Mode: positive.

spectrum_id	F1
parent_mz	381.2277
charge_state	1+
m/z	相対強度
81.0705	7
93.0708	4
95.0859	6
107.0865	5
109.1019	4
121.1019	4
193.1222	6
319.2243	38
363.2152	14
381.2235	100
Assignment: Small ions: 121.1019 C9H13+, 109.1019 C8H13+, 95.0859 C7H11+, 81.0705 C6H9+. Retention 8.5 min.

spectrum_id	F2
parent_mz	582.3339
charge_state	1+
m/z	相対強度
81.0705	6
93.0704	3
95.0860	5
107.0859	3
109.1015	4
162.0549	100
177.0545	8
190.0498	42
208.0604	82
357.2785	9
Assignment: Ranked ion formulas (unconfirmed): C34H49NO5P+, score 0.17. Small ions: 81.0705 C6H9+. Retention 9.3 min.

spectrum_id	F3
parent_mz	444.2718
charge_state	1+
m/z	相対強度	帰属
86.0970	41	C5H12N+
131.0857	20	C10H11+
132.1021	30	C6H14NO2+
133.1013	15	C10H13+
157.1014	4	C12H13+
239.1797	7	C18H23+
285.1848	100	C19H25O2+
316.1901	5	C19H26NO3+
398.2687	11	C25H36NO3+ loss of CH2O2
444.2731	17	C26H38NO5+ (precursor)
Assignment: C26H38NO5+; most likely C26H37NO5 as [M+H]+. No structure assigned. Class: Prenol lipids. Retention 8.2 min.
Chance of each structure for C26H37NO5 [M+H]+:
- CCC(C)C(NC(=O)C(C)c1ccc2c(c1)CCC1C(C)(C(=O)O)CCCC21C)C(=O)O (in silico) 0.10
- something else 0.90

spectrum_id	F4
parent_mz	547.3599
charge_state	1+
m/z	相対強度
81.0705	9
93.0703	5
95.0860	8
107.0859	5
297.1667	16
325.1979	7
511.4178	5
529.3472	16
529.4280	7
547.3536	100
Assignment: Ranked ion formulas (unconfirmed): C27H51N2O9+, score 0.57. Top candidate: [M+H]+ of C27H50N2O9. If C27H51N2O9+: assigned ions: 529.3472 C27H49N2O8+, 325.1979 C13H29N2O7+, 297.1667 C11H25N2O7+, 107.0859 C8H11+, 95.0860 C7H11+, 93.0703 C7H9+, 81.0705 C6H9+. Retention 9.5 min.

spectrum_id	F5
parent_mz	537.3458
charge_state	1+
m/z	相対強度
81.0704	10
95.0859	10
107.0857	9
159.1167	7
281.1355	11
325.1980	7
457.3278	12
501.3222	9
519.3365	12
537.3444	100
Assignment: Neutral losses: H2O to 519.3365. Small ions: 159.1167 C12H15+, 107.0857 C8H11+, 95.0859 C7H11+, 81.0704 C6H9+. Retention 7.9 min.

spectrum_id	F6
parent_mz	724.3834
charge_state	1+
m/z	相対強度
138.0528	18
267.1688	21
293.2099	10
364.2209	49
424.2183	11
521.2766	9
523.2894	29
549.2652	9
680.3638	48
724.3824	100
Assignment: No annotation. Retention 8.3 min.

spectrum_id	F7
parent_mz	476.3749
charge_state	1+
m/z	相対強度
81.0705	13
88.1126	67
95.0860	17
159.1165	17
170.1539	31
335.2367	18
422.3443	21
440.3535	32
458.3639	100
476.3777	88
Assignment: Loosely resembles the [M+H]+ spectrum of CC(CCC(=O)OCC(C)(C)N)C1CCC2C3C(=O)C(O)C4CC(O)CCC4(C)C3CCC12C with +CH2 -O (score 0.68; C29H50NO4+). Ranked ion formulas (unconfirmed): C29H50NO4+, score 0.88. Top candidate: [M+H]+ of C29H49NO4. If C29H50NO4+: assigned ions: 458.3639 C29H48NO3+, 440.3535 C29H46NO2+, 170.1539 C10H20NO+, 159.1165 C12H15+, 95.0860 C7H11+, 88.1126 C5H14N+, 81.0705 C6H9+. Neutral losses: H2O to 458.3639, 2 H2O to 440.3535, 3 H2O to 422.3443. Retention 8.6 min.

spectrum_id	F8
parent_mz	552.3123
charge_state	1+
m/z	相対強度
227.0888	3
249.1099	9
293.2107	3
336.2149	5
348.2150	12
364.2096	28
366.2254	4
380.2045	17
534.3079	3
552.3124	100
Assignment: No confident match or formula. Retention 7.7 min.

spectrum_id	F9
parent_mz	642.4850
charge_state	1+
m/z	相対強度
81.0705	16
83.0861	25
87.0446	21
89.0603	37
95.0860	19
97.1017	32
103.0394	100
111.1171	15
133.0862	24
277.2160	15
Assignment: Small ions: 133.0862 C6H13O3+, 111.1171 C8H15+, 103.0394 C4H7O3+, 97.1017 C7H13+, 95.0860 C7H11+, 89.0603 C4H9O2+, 87.0446 C4H7O2+, 83.0861 C6H11+, 81.0705 C6H9+. Retention 9.4 min.

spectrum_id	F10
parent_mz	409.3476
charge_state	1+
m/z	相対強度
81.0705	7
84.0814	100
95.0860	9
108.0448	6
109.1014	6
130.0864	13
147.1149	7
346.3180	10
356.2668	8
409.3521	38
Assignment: Small ions: 130.0864 C6H12NO2+, 109.1014 C8H13+, 108.0448 C6H6NO+, 95.0860 C7H11+, 84.0814 C5H10N+, 81.0705 C6H9+. Retention 8.9 min.

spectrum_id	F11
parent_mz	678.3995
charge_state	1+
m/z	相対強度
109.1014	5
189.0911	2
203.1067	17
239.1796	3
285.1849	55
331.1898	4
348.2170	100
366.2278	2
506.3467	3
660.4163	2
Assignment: Ranked ion formulas (unconfirmed): C40H56NO8+, score 0.36. Small ions: 109.1014 C8H13+. Retention 7.8 min.

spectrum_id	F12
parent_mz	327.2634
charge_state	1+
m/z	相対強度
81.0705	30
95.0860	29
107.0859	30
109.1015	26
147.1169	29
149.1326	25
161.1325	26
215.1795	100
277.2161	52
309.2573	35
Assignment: Small ions: 149.1326 C11H17+, 109.1015 C8H13+, 107.0859 C8H11+, 95.0860 C7H11+, 81.0705 C6H9+. Retention 7.6 min.

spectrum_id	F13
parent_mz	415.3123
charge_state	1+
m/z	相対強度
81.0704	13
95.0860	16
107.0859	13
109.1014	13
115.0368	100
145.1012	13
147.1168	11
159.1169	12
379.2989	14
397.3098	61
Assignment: Small ions: 159.1169 C12H15+, 147.1168 C11H15+, 145.1012 C11H13+, 109.1014 C8H13+, 107.0859 C8H11+, 95.0860 C7H11+, 81.0704 C6H9+. Retention 9.3 min.

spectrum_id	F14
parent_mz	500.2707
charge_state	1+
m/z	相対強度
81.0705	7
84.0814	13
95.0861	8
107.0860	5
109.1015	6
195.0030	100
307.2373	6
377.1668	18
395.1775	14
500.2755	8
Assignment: Small ions: 109.1015 C8H13+, 107.0860 C8H11+, 95.0861 C7H11+, 84.0814 C5H10N+, 81.0705 C6H9+. Retention 8.9 min.

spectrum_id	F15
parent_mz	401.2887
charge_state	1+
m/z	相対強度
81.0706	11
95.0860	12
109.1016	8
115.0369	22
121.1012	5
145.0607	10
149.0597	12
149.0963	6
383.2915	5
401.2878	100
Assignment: Small ions: 149.0963 C10H13O+, 145.0607 C5H9N2O3+, 121.1012 C9H13+, 109.1016 C8H13+, 95.0860 C7H11+, 81.0706 C6H9+. Retention 9.0 min.

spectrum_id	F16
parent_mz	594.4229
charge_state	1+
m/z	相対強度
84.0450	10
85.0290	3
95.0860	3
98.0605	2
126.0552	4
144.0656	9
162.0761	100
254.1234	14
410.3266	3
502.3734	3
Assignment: Ranked ion formulas (unconfirmed): C30H60NO10+, score 0.17. Small ions: 144.0656 C6H10NO3+, 84.0450 C4H6NO+. Retention 8.7 min.

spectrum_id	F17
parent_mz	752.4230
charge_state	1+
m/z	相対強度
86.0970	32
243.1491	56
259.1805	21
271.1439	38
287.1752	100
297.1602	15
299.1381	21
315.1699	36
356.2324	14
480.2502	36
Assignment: Small ions: 86.0970 C5H12N+. Retention 8.5 min.

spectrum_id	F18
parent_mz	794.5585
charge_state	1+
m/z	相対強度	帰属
147.1169	9	C11H15+
280.2630	7	C18H34NO+
325.2524	48	C23H33O+
335.2376	6	C24H31O+
353.2473	15	C24H33O2+
371.2583	100	C24H35O3+
389.2687	71	C24H37O4+
406.2956	12	C24H40NO4+
419.1847	8	C26H27O5+
420.1870	10
Assignment: [2M+NH4]+ of C24H36O4; best candidate, uncertain: 3,12-Diketocholanic acid, CC(CCC(=O)O)C1CCC2C3CCC4CC(=O)CCC4(C)C3CC(=O)C12C. This ion alone may not settle the call. Retention 8.3 min.

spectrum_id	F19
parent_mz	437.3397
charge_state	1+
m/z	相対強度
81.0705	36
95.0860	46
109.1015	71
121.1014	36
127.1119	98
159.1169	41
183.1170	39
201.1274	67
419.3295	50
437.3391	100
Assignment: Neutral losses: H2O to 419.3295. Small ions: 159.1169 C12H15+, 127.1119 C8H15O+, 121.1014 C9H13+, 109.1015 C8H13+, 95.0860 C7H11+, 81.0705 C6H9+. Retention 9.2 min.

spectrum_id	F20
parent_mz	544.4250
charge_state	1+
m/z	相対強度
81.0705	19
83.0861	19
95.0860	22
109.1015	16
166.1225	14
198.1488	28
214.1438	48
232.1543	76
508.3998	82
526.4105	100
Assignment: Small ions: 109.1015 C8H13+, 95.0860 C7H11+, 83.0861 C6H11+, 81.0705 C6H9+. Retention 9.2 min.

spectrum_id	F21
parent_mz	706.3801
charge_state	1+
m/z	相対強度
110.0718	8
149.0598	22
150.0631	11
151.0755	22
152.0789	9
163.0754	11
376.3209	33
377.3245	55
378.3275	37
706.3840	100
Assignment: Not annotated. Retention 9.2 min.

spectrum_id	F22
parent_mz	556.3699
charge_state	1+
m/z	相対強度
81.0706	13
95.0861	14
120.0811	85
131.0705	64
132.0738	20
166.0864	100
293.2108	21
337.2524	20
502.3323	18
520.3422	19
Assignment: Small ions: 131.0705 C6H11O3+, 120.0811 C8H10N+, 95.0861 C7H11+, 81.0706 C6H9+. Retention 7.2 min.

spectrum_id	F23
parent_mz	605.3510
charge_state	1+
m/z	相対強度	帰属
86.0970	14	C5H12N+
120.0811	8	C8H10N+
158.1177	8	C8H16NO2+
169.1335	6	C9H17N2O+
174.0915	5	C11H12NO+
243.1494	10	C15H19N2O+
259.1806	7	C16H23N2O+
287.1753	23	C17H23N2O2+
333.1809	100	C18H25N2O4+
605.3571	9	C31H49N4O8+ (precursor)
Assignment: Ion formula probably C31H49N4O8+. Retention 8.3 min.

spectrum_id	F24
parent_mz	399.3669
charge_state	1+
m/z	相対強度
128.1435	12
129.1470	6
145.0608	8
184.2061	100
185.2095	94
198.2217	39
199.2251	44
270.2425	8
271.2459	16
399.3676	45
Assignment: Ion formula C24H48NO3+; adduct and structure open. What was isolated is the M+1 isotope of that ion. Retention 8.9 min.

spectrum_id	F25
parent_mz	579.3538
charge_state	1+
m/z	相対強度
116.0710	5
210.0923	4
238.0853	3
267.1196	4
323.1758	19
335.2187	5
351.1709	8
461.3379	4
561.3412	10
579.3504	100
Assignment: Small ions: 116.0710 C5H10NO2+. Retention 8.2 min.

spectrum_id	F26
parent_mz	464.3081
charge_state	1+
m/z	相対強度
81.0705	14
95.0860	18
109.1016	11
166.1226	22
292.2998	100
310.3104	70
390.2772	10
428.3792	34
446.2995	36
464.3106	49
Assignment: Neutral losses: H2O to 446.2995. Small ions: 109.1016 C8H13+, 95.0860 C7H11+, 81.0705 C6H9+. Retention 9.5 min.

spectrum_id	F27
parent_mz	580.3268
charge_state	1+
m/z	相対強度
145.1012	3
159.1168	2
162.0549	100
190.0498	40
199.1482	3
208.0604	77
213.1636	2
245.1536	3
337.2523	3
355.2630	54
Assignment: Ranked ion formulas (unconfirmed): C34H46NO7+, score 0.74. If C34H46NO7+: main product ions: 355.2630 C24H35O2+, 208.0604 C10H10NO4+, 190.0498 C10H8NO3+, 162.0549 C9H8NO2+. Retention 8.5 min.

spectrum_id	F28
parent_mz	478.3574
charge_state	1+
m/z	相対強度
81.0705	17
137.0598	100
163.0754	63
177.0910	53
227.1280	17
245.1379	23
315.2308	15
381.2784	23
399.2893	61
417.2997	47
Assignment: Small ions: 81.0705 C6H9+. Retention 8.5 min.

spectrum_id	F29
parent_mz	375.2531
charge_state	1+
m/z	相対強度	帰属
81.0705	17	C6H9+
95.0861	17	C7H11+
97.0653	39	C6H9O+
109.0652	46	C7H9O+
121.0650	13	C8H9O+
297.2212	18	C21H29O+ loss of C2H6O3
321.2201	37
339.2314	63	C23H31O2+ loss of 2 H2O
357.2391	74
375.2546	100	C23H35O4+ (precursor)
Assignment: C23H35O4+; most likely C23H34O4 as [M+H]+. No structure assigned. Retention 7.3 min.

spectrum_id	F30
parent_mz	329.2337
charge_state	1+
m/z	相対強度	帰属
81.0705	72	C6H9+
95.0860	72	C7H11+
109.1015	52	C8H13+
121.1014	38	C9H13+
125.0963	32	C8H13O+
170.0964	34
261.2213	35
275.2005	57	C18H27O2+ loss of 3 H2O
279.2318	100
293.2112	56	C18H29O3+ loss of 2 H2O
Assignment: Ion formula C18H33O5+; adduct and structure open. Retention 7.4 min.

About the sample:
Species: Mus musculus
Mass spectrometer: Q Exactive
Study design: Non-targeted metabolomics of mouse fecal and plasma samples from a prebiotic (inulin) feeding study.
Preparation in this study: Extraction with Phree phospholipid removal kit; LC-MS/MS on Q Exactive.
Extract: Phree phospholipid removal kit
Material: feces
Treatment: inulin prebiotic
Study: Plasma and Fecal Samples
Accession: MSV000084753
